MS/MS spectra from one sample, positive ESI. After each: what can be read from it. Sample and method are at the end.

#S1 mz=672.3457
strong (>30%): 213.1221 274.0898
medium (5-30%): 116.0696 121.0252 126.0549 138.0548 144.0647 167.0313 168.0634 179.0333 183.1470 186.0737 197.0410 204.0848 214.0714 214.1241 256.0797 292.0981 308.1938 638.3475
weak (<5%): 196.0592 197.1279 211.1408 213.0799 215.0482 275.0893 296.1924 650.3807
Small ions: 144.0647 C6H10NO3+, 126.0549 C6H8NO2+, 116.0696 C5H10NO2+. Elutes at 4.0 min.

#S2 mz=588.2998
strong (>30%): 169.1326 [C9H17N2O+] 197.1271 263.1374 326.1690 [C15H24N3O5+]
medium (5-30%): 70.0663 120.0787 166.0854 [C9H12NO2+] 170.1359 181.0959 198.1297 209.0907 264.1398 327.1716 374.1694 [C19H24N3O5+] 392.1802 [C19H26N3O6+] 588.2985 [C29H42N5O8+ (precursor)]
weak (<5%): 167.0887 199.1069 227.1013 298.1740 375.1715 423.2206
Likely CC(C)C(NC(=O)C1CCCN1)C(=O)NC(CCC(=O)O)C(=O)N1CCCC1C(=O)NC(Cc1ccccc1)C(=O)O or a close isomer (C29H41N5O8, [M+H]+). Elutes at 3.7 min.
Structure candidates for C29H41N5O8 [M+H]+, most likely first: 80% CC(C)C(NC(=O)C1CCCN1)C(=O)NC(CCC(=O)O)C(=O)N1CCCC1C(=O)NC(Cc1ccccc1)C(=O)O; 20% none of these

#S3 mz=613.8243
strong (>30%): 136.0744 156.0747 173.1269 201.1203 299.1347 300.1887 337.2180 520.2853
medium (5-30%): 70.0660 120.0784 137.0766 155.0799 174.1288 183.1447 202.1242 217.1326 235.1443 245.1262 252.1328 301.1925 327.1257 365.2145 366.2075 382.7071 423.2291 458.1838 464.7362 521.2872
Small ions: 70.0660 C4H8N+. Elutes at 4.3 min.

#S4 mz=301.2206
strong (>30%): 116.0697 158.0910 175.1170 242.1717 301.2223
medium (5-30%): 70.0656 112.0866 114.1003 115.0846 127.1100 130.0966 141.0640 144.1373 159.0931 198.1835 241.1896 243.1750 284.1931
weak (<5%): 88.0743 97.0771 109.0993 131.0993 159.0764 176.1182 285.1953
Mass differences fit NH3 to 284.1931. Small ions: 130.0966 C5H12N3O+, 116.0697 C5H10NO2+, 70.0656 C4H8N+. Elutes at 4.1 min.

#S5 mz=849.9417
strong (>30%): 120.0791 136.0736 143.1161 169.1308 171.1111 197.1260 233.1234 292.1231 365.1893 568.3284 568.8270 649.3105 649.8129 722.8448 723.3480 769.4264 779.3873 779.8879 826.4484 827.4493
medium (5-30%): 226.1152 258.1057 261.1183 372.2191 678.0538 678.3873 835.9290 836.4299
Unknown. Elutes at 5.0 min.

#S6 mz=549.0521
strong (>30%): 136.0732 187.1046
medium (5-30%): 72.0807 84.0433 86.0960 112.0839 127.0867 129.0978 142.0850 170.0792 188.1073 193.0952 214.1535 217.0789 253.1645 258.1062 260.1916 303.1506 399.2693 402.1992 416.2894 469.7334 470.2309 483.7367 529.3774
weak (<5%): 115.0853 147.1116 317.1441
Small ions: 127.0867 C6H11N2O+, 86.0960 C5H12N+, 72.0807 C4H10N+. Elutes at 4.9 min.

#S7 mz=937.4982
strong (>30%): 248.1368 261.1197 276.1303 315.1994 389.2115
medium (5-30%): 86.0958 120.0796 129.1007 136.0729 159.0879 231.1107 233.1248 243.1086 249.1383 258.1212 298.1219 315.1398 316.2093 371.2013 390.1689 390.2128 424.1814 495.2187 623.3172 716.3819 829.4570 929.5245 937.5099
Small ions: 86.0958 C5H12N+. Elutes at 4.6 min.

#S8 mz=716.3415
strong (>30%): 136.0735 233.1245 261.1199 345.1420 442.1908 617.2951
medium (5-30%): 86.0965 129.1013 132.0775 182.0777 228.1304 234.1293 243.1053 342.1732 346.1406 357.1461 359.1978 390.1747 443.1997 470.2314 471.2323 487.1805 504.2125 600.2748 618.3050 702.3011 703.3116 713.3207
Small ions: 86.0965 C5H12N+. Elutes at 4.5 min.

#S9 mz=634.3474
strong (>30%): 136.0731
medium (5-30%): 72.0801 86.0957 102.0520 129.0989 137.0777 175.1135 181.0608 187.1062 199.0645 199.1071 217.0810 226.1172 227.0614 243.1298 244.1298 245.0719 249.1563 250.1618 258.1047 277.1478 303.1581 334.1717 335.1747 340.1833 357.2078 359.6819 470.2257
Small ions: 86.0957 C5H12N+, 72.0801 C4H10N+. Elutes at 4.6 min.

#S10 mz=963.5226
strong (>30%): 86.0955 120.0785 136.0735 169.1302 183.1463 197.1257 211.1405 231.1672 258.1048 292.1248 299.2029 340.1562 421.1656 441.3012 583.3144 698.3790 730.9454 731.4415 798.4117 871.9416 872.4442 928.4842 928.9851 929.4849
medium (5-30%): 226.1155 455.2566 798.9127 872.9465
Mass differences fit H2O + NH3 to 928.4842. Small ions: 86.0955 C5H12N+. Elutes at 5.1 min.

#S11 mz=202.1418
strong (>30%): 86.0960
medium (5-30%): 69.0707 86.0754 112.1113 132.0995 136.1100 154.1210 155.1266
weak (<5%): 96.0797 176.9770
Small ions: 112.1113 C7H14N+, 86.0960 C5H12N+. Elutes at 4.1 min.

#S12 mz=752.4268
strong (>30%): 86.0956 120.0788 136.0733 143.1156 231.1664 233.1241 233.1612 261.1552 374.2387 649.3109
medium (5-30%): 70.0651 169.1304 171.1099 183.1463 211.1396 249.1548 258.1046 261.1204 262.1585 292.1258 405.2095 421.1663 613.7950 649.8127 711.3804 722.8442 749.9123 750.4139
Small ions: 86.0956 C5H12N+, 70.0651 C4H8N+. Elutes at 5.2 min.

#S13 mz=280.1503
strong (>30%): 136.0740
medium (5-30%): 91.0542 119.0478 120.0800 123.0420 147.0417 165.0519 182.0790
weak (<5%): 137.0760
Not annotated. Elutes at 4.4 min.

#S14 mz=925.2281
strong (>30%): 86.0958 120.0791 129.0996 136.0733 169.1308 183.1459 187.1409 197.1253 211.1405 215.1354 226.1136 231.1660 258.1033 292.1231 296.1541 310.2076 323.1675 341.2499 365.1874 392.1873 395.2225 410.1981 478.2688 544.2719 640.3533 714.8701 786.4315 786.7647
Small ions: 86.0958 C5H12N+. Elutes at 5.1 min.

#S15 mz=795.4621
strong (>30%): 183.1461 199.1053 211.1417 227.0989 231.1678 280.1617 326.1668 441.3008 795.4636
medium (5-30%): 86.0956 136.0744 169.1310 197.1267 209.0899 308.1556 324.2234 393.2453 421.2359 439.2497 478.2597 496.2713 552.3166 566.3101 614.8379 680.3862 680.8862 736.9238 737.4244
Small ions: 86.0956 C5H12N+. Elutes at 4.8 min.

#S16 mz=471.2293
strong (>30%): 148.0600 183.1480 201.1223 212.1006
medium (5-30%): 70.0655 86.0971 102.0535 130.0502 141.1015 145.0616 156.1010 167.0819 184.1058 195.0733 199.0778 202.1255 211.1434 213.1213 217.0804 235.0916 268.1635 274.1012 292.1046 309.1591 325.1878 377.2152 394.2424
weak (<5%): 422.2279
Small ions: 130.0502 C5H8NO3+, 86.0971 C5H12N+, 70.0655 C4H8N+. Elutes at 3.7 min.

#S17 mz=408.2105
strong (>30%): 86.0966 [C5H12N+] 120.0797 [C8H10N+] 166.0865 [C9H12NO2+] 197.1263 215.1373
medium (5-30%): 84.0440 [C4H6NO+] 102.0541 [C4H8NO2+] 121.0830 129.0639 141.0658 [C6H9N2O2+] 170.1171 [C9H16NO2+] 188.0705 [C11H10NO2+] 216.1391 279.1678
weak (<5%): 70.0658 [C4H8N+] 103.0541 127.1233 [C7H15N2+] 129.1024 [C6H13N2O+] 152.1086 158.0970 [C11H12N+] 198.1349 231.1096 324.2009
[M+H]+ of C20H29N3O6; a weak lead is Glu-Ile-Phe, CCC(C)C(NC(=O)C(N)CCC(=O)O)C(=O)NC(Cc1ccccc1)C(=O)O or something close to it. Likely class: Polypeptides. Elutes at 3.8 min.
Structure candidates for C20H29N3O6 [M+H]+, most likely first: 30% Glu-Leu-Phe, CC(C)CC(NC(=O)C(N)CCC(=O)O)C(=O)NC(Cc1ccccc1)C(=O)O; 28% Glu-Ile-Phe, CCC(C)C(NC(=O)C(N)CCC(=O)O)C(=O)NC(Cc1ccccc1)C(=O)O; 42% none of these

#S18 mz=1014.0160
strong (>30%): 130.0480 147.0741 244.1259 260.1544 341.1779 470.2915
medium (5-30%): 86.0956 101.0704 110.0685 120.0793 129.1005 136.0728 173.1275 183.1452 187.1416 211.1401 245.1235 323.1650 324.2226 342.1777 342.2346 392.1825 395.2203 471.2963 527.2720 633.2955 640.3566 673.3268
Small ions: 101.0704 C4H9N2O+, 86.0956 C5H12N+. Elutes at 5.1 min.

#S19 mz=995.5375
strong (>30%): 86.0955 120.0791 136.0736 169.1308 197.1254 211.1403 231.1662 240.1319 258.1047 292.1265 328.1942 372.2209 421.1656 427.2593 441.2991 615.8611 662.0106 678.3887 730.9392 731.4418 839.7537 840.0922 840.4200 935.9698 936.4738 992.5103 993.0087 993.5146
Small ions: 86.0955 C5H12N+. Elutes at 5.1 min.

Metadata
Source given for the study: food metagenome
Instrument: maXis
This injection: extract: ethanol-water (19:1); setting: solid material, frozen; method: C18 reverse phase UHPLC, ESI positive, Bruker maXis impact HD; material: Cheese_cow_semi_hard_or_soft
Project: GFOP - Food - Beverage - Data set 1
